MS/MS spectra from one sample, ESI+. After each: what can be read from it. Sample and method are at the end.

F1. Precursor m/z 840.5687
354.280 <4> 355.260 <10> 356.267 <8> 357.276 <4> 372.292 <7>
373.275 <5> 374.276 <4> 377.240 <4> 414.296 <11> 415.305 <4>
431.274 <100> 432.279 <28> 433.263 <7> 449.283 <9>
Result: Best ion formula, uncertain: C48H80NaO10+. The selected precursor is its M+1 isotope peak. Observed at 302 s.

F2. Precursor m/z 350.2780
137.093 <3> 150.097 <2> 164.119 <2> 234.193 <2> 235.179 <2>
303.239 <2> 304.275 <7>[C19H34N3+] 305.281 <2> 330.275 <2> 331.233 <3>
332.267 <65>[C20H34N3O+] 333.271 <15> 348.286 <10> 350.277 <100>[C20H36N3O2+ (precursor)]
Result: C20H36N3O2+; most likely C20H35N3O2 as [M+H]+. No structure assigned. Observed at 306 s.

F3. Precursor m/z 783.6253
184.069 <7> 321.256 <10>[C24H33+] 335.221 <12>[C20H31O4+] 339.263 <14> 356.292 <100>[C24H38NO+]
357.293 <23> 374.298 <9> 392.308 <7> 393.225 <5>[C22H33O6+] 395.248 <9>
414.299 <40>[C26H40NO3+] 415.304 <11> 432.311 <7>[C26H42NO4+] 472.302 <32>[C28H42NO5+]
Result: Best ion formula, uncertain: C48H83N2O6+. A better scan would help confirm this. Observed at 312 s.
Candidates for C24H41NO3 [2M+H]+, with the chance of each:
- CC(CCC(N)=O)C1CCC2C3C(O)CC4CC(O)CCC4(C)C3CCC12C 0.15
- CC(CCC(N)=O)C1CCC2C3CC(O)C4CC(O)CCC4(C)C3CCC12C (in silico) 0.12
- something else 0.73

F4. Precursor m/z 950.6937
413.304 <100>[C27H41O3+] 414.301 <100>[C26H40NO3+] 415.303 <27> 427.284 <66> 428.284 <26>[C19H42NO9+]
431.314 <97>[C27H43O4+] 432.315 <50> 445.295 <53>[C27H41O5+] 464.279 <25> 472.303 <31>[C28H42NO5+]
484.363 <79>[C27H50NO6+] 485.369 <28> 489.313 <41> 503.300 <54>
Result: Tentatively CC(CCCC(CO)C(=O)O)C1CCC2C3C(O)CC4CC(O)CCC4(C)C3CC(O)C12C or a related isomer (C27H46O6, [2M+NH4]+). This ion alone may not settle the call. Observed at 316 s.

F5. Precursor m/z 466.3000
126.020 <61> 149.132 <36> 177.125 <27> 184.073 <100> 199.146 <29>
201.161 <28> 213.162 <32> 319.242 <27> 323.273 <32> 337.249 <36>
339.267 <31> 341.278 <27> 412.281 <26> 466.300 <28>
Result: Ranked ion formulas (unconfirmed): C26H44NO4S+, score 0.23. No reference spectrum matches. Observed at 318 s.

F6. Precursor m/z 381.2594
109.098 <12> 147.115 <13> 159.116 <18>[C12H15+] 197.132 <10>[C15H17+] 199.150 <18>
201.162 <13> 213.164 <18> 227.177 <23>[C17H23+] 253.192 <17> 254.201 <18>
255.210 <12>[C19H27+] 281.228 <27> 365.317 <60> 381.259 <100>[C20H38NaO5+ (precursor)]
Result: C20H38NaO5+; most likely C20H38O5 as [M+Na]+. No structure assigned. This ion alone may not settle the call. Observed at 318 s.

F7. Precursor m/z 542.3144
126.019 <13>[C5H4NO3+] 208.064 <12>[C7H14NO4S+] 215.179 <18> 229.157 <16>[C16H21O+] 321.252 <14>
339.264 <24>[C24H35O+] 441.331 <100> 442.338 <57>[C25H48NO3S+] 443.342 <12> 454.296 <25>
459.345 <23> 464.281 <57>[C26H42NO4S+] 465.288 <17>[C23H45O7S+] 468.348 <14>
Result: Best ion formula, uncertain: C28H48NO7S+. Likely class: Steroids and steroid derivatives. Observed at 322 s.
Candidates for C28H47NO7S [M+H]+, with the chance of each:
- CC(=O)OC1CCC2(C)C(C1)CC(O)C1C2CCC2(C)C(C(C)CCC(=O)NCCS(=O)(=O)O)CCC12 0.40
- something else 0.60

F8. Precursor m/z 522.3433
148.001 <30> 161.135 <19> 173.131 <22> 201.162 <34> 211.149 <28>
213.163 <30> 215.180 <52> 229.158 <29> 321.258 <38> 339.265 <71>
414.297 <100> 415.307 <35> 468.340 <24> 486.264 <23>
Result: Ranked ion formulas (unconfirmed): C29H48NO7+, score 0.45. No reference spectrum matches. Observed at 323 s.

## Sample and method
Source given for the study: animalia
Mass spectrometer: maXis
Preparation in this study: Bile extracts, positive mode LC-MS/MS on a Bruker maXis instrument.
Method: positive mode LC-MS/MS, maXis
Material: bile
Project: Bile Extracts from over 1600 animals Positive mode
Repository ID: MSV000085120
